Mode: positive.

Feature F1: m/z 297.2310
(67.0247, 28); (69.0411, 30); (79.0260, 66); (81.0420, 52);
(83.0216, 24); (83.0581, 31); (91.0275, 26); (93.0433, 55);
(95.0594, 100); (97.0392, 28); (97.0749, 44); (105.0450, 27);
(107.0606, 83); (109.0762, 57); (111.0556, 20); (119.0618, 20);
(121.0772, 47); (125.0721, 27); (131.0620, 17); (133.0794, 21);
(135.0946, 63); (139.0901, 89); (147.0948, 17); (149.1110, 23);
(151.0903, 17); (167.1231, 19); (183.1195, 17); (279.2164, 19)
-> By mass alone: 109.0762 C6H9N2+, 107.0606 C6H7N2+, 105.0450 C6H5N2+, 97.0392 C4H5N2O+. No confident formula. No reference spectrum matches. Observed at 322 s.

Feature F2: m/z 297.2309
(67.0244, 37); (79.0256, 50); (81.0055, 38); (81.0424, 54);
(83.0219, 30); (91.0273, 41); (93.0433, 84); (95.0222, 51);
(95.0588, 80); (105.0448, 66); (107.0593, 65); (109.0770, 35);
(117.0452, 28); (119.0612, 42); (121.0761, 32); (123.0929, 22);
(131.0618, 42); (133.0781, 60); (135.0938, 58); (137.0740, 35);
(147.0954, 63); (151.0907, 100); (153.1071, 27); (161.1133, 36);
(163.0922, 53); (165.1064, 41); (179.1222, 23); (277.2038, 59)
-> By mass alone: 121.0761 C7H9N2+, 105.0448 C6H5N2+. No confident formula. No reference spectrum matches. Observed at 319 s.

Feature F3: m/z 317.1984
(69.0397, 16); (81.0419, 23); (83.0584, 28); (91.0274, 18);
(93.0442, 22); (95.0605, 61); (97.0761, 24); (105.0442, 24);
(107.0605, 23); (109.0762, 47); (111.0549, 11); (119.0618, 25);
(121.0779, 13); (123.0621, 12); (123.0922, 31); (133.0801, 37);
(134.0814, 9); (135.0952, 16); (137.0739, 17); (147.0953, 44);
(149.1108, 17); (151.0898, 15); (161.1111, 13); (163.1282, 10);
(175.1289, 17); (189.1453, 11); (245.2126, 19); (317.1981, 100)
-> By mass alone: 123.0922 C7H11N2+, 111.0549 C5H7N2O+, 109.0762 C6H9N2+, 107.0605 C6H7N2+, 105.0442 C6H5N2+, 97.0761 C5H9N2+, 95.0605 C5H7N2+, 93.0442 C5H5N2+. No confident formula. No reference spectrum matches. Observed at 313 s.

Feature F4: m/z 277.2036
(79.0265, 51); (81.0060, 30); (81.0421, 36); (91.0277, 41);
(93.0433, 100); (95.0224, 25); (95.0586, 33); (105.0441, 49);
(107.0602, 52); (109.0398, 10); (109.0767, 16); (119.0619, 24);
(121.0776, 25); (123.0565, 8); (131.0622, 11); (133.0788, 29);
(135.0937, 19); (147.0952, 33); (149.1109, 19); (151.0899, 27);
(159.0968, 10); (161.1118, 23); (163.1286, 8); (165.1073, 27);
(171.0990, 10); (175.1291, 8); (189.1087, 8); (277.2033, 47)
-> By mass alone: 109.0767 C6H9N2+, 109.0398 C5H5N2O+, 107.0602 C6H7N2+. No confident formula. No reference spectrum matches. Observed at 311 s.

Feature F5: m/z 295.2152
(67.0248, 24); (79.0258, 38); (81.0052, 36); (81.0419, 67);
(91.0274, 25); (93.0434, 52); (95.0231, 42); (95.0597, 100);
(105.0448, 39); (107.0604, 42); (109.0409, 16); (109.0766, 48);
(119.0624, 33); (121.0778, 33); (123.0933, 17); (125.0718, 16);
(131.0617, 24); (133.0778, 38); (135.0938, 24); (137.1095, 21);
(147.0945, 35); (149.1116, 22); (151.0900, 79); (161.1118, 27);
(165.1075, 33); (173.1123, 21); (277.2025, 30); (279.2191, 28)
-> By mass alone: 125.0718 C6H9N2O+, 109.0766 C6H9N2+, 107.0604 C6H7N2+, 105.0448 C6H5N2+, 95.0597 C5H7N2+. No confident formula. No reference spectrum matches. Observed at 317 s.

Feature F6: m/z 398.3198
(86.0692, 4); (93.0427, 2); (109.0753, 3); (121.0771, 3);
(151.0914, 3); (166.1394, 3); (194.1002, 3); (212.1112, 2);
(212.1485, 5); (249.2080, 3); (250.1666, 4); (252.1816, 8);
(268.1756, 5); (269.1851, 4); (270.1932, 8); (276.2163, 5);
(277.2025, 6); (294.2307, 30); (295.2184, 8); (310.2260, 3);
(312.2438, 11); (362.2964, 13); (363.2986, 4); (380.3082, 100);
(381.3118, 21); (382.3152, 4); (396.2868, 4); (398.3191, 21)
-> Losses from the precursor: H2O to 380.3082, 2 H2O to 362.2964. Formula candidates: C23H45NO2P+ (37% of fragment height). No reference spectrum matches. Observed at 307 s.

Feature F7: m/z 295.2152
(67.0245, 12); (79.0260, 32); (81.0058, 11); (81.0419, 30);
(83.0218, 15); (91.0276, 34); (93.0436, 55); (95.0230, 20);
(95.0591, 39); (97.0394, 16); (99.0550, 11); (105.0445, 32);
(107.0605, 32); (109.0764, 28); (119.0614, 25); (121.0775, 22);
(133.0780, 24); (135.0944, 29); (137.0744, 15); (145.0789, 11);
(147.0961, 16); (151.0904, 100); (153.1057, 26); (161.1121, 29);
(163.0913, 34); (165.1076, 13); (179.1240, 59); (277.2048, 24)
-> Losses from the precursor: H2O to 277.2048. By mass alone: 109.0764 C6H9N2+, 107.0605 C6H7N2+, 105.0445 C6H5N2+. No confident formula. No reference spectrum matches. Observed at 309 s.

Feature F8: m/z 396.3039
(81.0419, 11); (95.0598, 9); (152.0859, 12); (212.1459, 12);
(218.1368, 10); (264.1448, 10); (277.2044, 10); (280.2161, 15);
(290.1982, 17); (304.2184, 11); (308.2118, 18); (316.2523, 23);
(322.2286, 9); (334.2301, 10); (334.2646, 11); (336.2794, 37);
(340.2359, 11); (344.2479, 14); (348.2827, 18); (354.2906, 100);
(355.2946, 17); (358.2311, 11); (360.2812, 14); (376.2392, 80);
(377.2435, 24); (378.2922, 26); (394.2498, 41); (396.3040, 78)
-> Losses from the precursor: H2O to 378.2922, 2 H2O to 360.2812. By mass alone: 95.0598 C5H7N2+. No confident formula. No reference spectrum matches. Observed at 302 s.

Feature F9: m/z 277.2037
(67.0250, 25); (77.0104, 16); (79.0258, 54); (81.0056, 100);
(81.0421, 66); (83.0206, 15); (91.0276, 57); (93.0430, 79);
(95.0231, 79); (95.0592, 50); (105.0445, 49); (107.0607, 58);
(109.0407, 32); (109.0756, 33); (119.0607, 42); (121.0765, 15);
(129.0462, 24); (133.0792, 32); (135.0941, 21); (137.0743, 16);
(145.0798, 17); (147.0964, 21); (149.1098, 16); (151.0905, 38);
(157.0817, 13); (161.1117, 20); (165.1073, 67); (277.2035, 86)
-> By mass alone: 121.0765 C7H9N2+, 119.0607 C7H7N2+, 109.0756 C6H9N2+, 107.0607 C6H7N2+, 105.0445 C6H5N2+. No confident formula. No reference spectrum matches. Observed at 313 s.

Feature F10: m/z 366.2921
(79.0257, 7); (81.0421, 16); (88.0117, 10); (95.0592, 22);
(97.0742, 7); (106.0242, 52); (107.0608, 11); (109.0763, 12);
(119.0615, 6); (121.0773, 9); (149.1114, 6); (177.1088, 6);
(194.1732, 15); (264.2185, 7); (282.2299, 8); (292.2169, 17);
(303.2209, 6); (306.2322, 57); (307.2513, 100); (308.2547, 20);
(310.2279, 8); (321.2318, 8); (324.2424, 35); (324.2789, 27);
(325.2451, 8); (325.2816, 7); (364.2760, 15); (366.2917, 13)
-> By mass alone: 109.0763 C6H9N2+, 107.0608 C6H7N2+. No confident formula. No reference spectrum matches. Observed at 317 s.

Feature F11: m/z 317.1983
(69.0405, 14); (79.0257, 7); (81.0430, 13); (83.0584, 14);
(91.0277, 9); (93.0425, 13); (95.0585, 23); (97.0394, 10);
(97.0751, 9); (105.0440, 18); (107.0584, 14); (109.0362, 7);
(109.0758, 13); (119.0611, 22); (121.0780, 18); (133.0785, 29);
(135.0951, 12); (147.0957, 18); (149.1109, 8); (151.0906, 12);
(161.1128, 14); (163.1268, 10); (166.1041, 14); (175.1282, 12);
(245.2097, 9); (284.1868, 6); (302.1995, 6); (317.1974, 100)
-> By mass alone: 109.0758 C6H9N2+, 105.0440 C6H5N2+, 97.0394 C4H5N2O+. No confident formula. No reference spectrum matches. Observed at 310 s.

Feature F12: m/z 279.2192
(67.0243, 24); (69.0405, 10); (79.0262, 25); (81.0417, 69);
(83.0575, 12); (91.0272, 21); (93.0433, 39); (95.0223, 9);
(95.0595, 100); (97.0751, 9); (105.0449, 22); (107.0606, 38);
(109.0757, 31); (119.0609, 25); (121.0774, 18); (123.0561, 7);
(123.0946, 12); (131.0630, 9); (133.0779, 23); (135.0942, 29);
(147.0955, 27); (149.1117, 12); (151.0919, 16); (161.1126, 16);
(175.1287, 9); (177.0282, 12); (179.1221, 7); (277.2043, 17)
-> By mass alone: 109.0757 C6H9N2+, 107.0606 C6H7N2+, 105.0449 C6H5N2+. No confident formula. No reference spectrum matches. Observed at 308 s.

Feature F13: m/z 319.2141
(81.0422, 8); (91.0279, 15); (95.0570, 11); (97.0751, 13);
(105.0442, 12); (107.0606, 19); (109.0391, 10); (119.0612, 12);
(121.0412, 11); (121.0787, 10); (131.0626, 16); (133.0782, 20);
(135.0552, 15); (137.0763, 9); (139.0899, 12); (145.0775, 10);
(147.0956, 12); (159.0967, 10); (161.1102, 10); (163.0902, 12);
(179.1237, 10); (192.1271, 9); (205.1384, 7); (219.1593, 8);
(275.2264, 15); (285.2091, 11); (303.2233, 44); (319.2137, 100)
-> By mass alone: 109.0391 C5H5N2O+, 107.0606 C6H7N2+, 105.0442 C6H5N2+. No confident formula. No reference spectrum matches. Observed at 322 s.

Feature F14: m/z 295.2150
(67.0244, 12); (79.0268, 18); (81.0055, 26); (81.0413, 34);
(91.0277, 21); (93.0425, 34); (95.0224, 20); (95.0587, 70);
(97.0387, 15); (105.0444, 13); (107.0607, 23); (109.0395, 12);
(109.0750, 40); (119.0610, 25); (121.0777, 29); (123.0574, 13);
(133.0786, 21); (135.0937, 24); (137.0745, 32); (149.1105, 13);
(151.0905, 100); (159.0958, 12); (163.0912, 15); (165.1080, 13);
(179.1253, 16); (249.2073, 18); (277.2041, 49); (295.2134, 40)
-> Losses from the precursor: H2O to 277.2041. By mass alone: 107.0607 C6H7N2+, 105.0444 C6H5N2+. No confident formula. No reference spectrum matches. Observed at 307 s.

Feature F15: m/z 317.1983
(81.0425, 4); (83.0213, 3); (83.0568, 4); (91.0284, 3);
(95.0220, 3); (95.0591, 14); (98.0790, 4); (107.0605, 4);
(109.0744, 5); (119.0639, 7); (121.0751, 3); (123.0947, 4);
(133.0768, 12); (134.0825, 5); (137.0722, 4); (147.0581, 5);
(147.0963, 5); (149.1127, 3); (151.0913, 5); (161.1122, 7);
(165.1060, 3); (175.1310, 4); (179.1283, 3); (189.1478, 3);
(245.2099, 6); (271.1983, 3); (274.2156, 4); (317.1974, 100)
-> By mass alone: 107.0605 C6H7N2+, 91.0284 C5H3N2+. No confident formula. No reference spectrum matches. Observed at 311 s.

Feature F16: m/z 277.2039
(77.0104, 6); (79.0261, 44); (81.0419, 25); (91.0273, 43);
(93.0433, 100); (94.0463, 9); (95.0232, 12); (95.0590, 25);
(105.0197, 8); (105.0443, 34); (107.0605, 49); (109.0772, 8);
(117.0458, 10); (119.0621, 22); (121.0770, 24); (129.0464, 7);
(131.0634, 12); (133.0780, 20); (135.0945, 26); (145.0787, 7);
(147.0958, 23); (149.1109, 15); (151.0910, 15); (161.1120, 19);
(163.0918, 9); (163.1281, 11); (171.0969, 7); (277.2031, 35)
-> By mass alone: 107.0605 C6H7N2+, 105.0443 C6H5N2+. No confident formula. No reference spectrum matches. Observed at 310 s.

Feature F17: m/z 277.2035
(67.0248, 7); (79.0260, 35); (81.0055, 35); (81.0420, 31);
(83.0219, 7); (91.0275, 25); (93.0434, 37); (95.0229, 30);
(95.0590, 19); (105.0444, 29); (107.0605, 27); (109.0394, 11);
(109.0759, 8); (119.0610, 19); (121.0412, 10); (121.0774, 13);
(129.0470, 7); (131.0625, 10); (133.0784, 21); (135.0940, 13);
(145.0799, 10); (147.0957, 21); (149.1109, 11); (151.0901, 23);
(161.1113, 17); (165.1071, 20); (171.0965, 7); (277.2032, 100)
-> By mass alone: 109.0759 C6H9N2+, 109.0394 C5H5N2O+, 107.0605 C6H7N2+, 105.0444 C6H5N2+. No confident formula. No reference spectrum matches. Observed at 314 s.

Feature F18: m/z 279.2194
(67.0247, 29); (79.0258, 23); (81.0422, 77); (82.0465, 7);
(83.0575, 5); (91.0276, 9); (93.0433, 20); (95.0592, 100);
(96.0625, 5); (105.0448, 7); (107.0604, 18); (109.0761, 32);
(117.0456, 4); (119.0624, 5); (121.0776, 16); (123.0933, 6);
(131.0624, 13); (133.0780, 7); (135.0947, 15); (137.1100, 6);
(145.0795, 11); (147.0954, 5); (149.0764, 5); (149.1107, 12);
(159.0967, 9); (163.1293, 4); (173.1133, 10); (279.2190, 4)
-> By mass alone: 109.0761 C6H9N2+, 107.0604 C6H7N2+, 105.0448 C6H5N2+. No confident formula. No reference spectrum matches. Observed at 306 s.

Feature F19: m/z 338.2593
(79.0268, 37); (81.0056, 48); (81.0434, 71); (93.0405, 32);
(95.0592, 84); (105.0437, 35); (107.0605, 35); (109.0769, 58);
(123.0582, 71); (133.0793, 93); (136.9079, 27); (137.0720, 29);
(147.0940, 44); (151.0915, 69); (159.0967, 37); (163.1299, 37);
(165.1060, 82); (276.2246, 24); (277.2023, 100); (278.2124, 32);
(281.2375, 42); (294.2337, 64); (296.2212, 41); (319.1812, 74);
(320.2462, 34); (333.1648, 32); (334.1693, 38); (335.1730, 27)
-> By mass alone: 109.0769 C6H9N2+, 107.0605 C6H7N2+. No confident formula. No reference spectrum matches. Observed at 312 s.

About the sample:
Study organism: Several mushrooms species
MS platform: impact HD
Setting: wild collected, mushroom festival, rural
Material: mushroom fruiting body tissue
Extract: methanol
Study: Mount Pisgah Mushrooms 2019 Samples
Keywords: Mushrooms, Mount Pisgah
